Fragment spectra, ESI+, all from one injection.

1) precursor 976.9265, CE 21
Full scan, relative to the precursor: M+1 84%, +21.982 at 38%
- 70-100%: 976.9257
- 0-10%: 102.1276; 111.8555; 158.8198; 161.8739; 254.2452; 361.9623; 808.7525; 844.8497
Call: Tentative composition C62H122NO6+. Retention time: 781 s.

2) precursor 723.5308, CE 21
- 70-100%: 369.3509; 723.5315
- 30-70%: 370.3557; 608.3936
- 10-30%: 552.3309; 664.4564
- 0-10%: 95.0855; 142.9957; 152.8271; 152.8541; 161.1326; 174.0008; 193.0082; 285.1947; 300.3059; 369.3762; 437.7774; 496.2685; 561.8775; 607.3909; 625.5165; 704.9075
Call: Mass differences fit C3H9N to 664.4564. No confident formula. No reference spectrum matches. The spectrum may be mixed. Retention time: 775 s.

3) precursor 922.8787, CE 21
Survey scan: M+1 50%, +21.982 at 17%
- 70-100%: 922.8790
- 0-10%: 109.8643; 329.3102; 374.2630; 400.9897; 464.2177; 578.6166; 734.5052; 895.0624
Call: Tentative composition C58H116NO6+. This scan alone may not settle the call. Retention time: 777 s.

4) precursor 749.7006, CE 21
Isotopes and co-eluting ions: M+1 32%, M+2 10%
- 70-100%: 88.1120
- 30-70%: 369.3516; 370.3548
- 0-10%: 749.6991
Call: The ion is C51H90NO2+. What was isolated is the M+1 isotope of that ion. Retention time: 781 s.

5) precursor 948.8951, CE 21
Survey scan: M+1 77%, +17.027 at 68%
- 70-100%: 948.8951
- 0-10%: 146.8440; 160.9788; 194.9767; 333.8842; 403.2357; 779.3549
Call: The ion is C60H118NO6+. This scan alone may not settle the call. Retention time: 780 s.

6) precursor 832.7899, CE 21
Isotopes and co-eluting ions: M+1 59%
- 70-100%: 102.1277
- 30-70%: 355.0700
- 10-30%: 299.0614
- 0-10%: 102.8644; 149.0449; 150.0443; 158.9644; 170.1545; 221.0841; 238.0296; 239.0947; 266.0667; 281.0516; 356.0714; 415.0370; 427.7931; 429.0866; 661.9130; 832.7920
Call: Likely siloxane background ion. Retention time: 782 s.

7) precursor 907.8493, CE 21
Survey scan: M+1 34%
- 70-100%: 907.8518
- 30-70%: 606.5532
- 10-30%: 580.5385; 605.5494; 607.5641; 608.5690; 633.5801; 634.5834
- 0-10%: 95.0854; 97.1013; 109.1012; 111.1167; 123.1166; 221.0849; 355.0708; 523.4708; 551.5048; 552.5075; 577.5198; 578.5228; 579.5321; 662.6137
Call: The ion is C57H112NO6+. What was isolated is the M+1 isotope of that ion. Retention time: 780 s.

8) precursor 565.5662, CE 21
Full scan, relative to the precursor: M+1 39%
- 70-100%: 565.5665 [C36H73N2O2+ (precursor)]
- 10-30%: 281.2947 [C18H37N2+]; 282.2794 [C18H36NO+]; 299.3058 [C18H39N2O+]; 309.3258 [C20H41N2+]; 310.3107 [C20H40NO+]; 327.3369 [C20H43N2O+]
- 0-10%: 108.9270; 203.9070; 223.8604; 243.0013; 448.9620; 483.3438
Call: Likely N-[2-(hexadecanoylamino)ethyl]octadecanamide, CCCCCCCCCCCCCCCCCC(=O)NCCNC(=O)CCCCCCCCCCCCCCC or a close isomer (C36H72N2O2, [M+H]+). Retention time: 782 s.
Structure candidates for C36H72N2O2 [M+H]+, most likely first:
72% N-[2-(hexadecanoylamino)ethyl]octadecanamide, CCCCCCCCCCCCCCCCCC(=O)NCCNC(=O)CCCCCCCCCCCCCCC
28% something else

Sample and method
Source: Homo sapiens; human cytomegalovirus
Instrument: Thermo Orbitrap Exploris 240
Treatment: HCMV infection with vehicle (water)
Method: positive mode, reversed phase C18
Material: cultured primary fibroblast cells
Strain: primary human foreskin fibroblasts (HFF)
Time: 72 hours post infection
Sample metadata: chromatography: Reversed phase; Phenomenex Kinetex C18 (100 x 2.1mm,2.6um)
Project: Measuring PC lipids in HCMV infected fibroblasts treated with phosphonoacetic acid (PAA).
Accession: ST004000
